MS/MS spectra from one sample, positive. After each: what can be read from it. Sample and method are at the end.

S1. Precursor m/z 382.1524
strong (>30%): 382.153 [C16H24N5O4S+ (precursor)]
medium (5-30%): 250.113 [C11H16N5S+ loss of C5H8O4] 182.050 134.045
weak (<5%): 380.254 364.142 326.093 314.092 292.125 [C14H18N3O4+ loss of C2H6N2S] 275.202 252.102 251.117 194.043 183.047 167.031 165.023 152.057 [C5H6N5O+] 146.062 140.021 135.046 120.066 109.049 108.041 107.035 [C4H3N4+] 106.057 105.069 [C8H9+]
Best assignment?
[M+H]+ of C16H23N5O4S, probably CSc1nc(NCC=C(C)C)c2ncn(C3OC(CO)C(O)C3O)c2n1. Confidence 0.72. Retention 13.7 min.
Structure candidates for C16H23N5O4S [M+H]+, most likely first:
CSc1nc(NCC=C(C)C)c2ncn(C3OC(CO)C(O)C3O)c2n1, p=0.72
other, p=0.28

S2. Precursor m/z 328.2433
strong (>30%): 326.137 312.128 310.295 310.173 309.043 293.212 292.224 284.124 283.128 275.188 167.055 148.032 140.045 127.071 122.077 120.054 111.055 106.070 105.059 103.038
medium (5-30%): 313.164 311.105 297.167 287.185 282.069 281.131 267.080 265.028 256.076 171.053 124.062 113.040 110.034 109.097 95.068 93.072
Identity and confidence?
Precursor loses 2 H2O to 292.224. Low-mass fragments fit 111.055 C5H7N2O+, 103.038 C4H7O3+. Retention 13.3 min.

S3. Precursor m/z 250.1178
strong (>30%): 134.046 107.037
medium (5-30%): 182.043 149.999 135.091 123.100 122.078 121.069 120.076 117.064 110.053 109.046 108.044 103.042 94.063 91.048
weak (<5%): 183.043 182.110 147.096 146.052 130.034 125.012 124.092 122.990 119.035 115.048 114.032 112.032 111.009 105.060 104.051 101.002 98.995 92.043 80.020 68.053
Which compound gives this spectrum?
Low-mass fragments fit 117.064 C4H9N2O2+. Tentative formulas, best first: C12H16N3O3+ (63% of fragment height). Retention 13.7 min.

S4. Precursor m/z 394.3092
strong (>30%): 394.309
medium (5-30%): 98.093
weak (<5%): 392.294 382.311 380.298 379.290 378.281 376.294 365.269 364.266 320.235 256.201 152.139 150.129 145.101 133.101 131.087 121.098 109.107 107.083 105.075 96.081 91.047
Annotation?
Best ion formula, uncertain: C27H40NO+. This scan alone may not settle the call. Retention 13.1 min.

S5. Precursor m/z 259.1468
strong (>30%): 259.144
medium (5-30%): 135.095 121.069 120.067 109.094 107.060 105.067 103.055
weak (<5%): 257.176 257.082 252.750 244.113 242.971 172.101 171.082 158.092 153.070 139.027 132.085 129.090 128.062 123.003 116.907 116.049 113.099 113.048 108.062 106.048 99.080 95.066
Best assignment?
Tentative formulas, best first: C12H23N2O2S+ (73% of fragment height). Retention 13.3 min.

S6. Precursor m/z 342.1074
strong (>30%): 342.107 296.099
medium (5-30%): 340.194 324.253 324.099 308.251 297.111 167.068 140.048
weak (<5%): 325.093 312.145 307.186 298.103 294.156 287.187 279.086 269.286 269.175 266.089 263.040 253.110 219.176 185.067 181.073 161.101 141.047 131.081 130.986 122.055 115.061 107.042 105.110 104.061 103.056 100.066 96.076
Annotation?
Precursor loses H2O to 324.099. Tentative formulas, best first: C17H16N3O5+ (65% of fragment height). The first would be C17H15N3O5 as [M+H]+. Assuming C17H16N3O5+: assigned ions: 324.099 C17H14N3O4+, 296.099 C16H14N3O3+, 266.089 C15H12N3O2+, 140.048 C10H6N+. Retention 13.4 min.

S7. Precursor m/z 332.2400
strong (>30%): 314.230 [C17H32NO4+ loss of H2O] 120.064 [C4H10NO3+] 102.053 [C4H8NO2+]
medium (5-30%): 315.233 296.225 109.098 107.089 95.079
weak (<5%): 312.273 277.210 269.237 268.221 121.079 111.083 91.054
What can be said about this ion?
Best ion formula, uncertain: C17H34NO5+. This ion alone may not settle the call. Confidence 0.69. Retention 13.5 min.

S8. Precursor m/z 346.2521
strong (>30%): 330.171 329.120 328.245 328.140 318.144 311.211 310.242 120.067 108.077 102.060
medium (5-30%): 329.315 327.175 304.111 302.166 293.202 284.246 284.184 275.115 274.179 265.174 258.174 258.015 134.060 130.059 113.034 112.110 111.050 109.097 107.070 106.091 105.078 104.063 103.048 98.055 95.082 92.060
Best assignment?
Low-mass fragments fit 112.110 C7H14N+, 103.048 C3H7N2O2+. Retention 13.3 min.

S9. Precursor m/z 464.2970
strong (>30%): 446.282 428.279 [C26H38NO4+ loss of 2 H2O] 410.269 [C26H36NO3+ loss of 3 H2O] 335.235 [C24H31O+ loss of C2H11NO5]
medium (5-30%): 462.267 448.290 447.295 429.278 411.277 371.264 354.250 353.245 [C24H33O2+ loss of C2H9NO4] 336.237 328.192 317.223 [C24H29+ loss of C2H13NO6] 109.098
weak (<5%): 448.174 382.244 376.129 373.250 369.302 337.232 335.666 335.351 319.237 318.255 293.204 292.238 275.174 176.969 157.104 145.083 119.086 [C9H11+] 107.085 [C8H11+] 105.082 91.055
Annotation?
Ion C26H42NO6+, likely [M+H]+ of C26H41NO6; structure open. Likely class: Steroids and steroid derivatives. Confidence 0.89. Retention 13.0 min.
Structure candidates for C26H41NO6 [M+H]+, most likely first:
7-oxo-glycodeoxycholate, CC(CCC(=O)NCC(=O)O)C1CCC2C3C(=O)CC4CC(O)CCC4(C)C3CC(O)C12C, p=0.17
other, p=0.83

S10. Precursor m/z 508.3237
strong (>30%): 508.327 [C28H46NO7+ (precursor)] 490.316 [C28H44NO6+ loss of H2O] 472.303 [C28H42NO5+ loss of 2 H2O] 454.297 [C28H40NO4+ loss of 3 H2O] 353.248 [C17H37O7+ loss of C11H9N] 335.233
medium (5-30%): 506.239 492.331 491.318 490.152 489.243 488.235 476.220 475.214 473.307 459.211 455.305 380.295 372.254 [C23H34NO3+ loss of C5H12O4] 372.160 371.250 354.248 [C16H36NO7+ loss of C12H10] 351.100 336.240 [C16H34NO6+ loss of C12H12O] 317.223 307.252 265.087 [C17H13O3+] 261.184 [C17H25O2+] 123.079 [C8H11O+] 120.061 107.093
weak (<5%): 456.282 312.149 267.222 106.039 102.047
What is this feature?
Best ion formula, uncertain: C28H46NO7+. Confidence 0.82. Retention 12.9 min.

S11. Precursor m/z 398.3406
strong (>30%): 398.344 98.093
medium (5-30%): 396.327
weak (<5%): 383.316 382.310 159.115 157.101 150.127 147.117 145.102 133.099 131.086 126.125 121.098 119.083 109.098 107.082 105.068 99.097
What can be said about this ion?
Composition C27H44NO+; not identified further. Retention 12.9 min.

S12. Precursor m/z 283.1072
strong (>30%): 283.105 [C16H15N2O3+ (precursor)] 265.095 [C16H13N2O2+ loss of H2O]
medium (5-30%): 266.102 140.049 [C10H6N+ loss of C6H9NO3]
weak (<5%): 281.141 267.184 253.091 243.952 222.083 221.076 183.053 171.093 168.181 168.067 167.060 166.110 146.087 139.072 136.012 135.104 115.044 109.097 107.043 105.061 104.030 101.055 91.053
What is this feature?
Best ion formula, uncertain: C16H15N2O3+. Confidence 0.69. Retention 13.4 min.
Structure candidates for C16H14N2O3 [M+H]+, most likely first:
Saphenic acid methyl ester, COC(=O)c1cccc2nc3c(C(C)O)cccc3nc12, p=0.09
2-[(2-oxo-3,4-dihydro-1H-quinolin-6-yl)amino]benzoic acid, O=C1CCc2cc(Nc3ccccc3C(=O)O)ccc2N1, p=0.09
other, p=0.82

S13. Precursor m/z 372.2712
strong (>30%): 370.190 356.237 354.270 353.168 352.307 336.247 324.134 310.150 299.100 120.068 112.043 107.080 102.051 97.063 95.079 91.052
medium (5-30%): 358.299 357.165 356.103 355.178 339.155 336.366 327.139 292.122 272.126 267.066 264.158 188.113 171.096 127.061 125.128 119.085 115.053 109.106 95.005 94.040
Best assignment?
Best ion formula, uncertain: C20H38NO5+. This scan alone may not settle the call. Some main peaks are unassigned, so the spectrum may be mixed. Retention 12.8 min.

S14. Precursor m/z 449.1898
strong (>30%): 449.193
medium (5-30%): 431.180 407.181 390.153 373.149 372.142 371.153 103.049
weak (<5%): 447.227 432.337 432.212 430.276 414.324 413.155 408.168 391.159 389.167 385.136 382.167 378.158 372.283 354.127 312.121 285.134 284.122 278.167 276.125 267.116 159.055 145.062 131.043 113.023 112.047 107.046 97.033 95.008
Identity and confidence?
Precursor loses H2O to 431.180, C2H2O to 407.181. Tentative formulas, best first: C22H29N2O8+ (81% of fragment height). Retention 13.7 min.

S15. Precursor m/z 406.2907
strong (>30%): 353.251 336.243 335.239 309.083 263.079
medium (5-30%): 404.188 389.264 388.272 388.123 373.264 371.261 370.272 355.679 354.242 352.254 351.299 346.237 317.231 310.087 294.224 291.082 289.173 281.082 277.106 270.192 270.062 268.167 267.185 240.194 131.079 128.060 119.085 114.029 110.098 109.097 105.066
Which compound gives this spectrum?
Best ion formula, uncertain: C24H40NO4+. Retention 13.1 min.

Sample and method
Sample origin: Bacillus axarquiensis
Mass spectrometer: micrOTOF-Q II
Run details: extract: ethyl acetate; material: bacterial culture extract; insecticidal activity class: C; method: C18 reverse phase, ESI positive, micrOTOF-Q II; medium: A1 liquid medium
Data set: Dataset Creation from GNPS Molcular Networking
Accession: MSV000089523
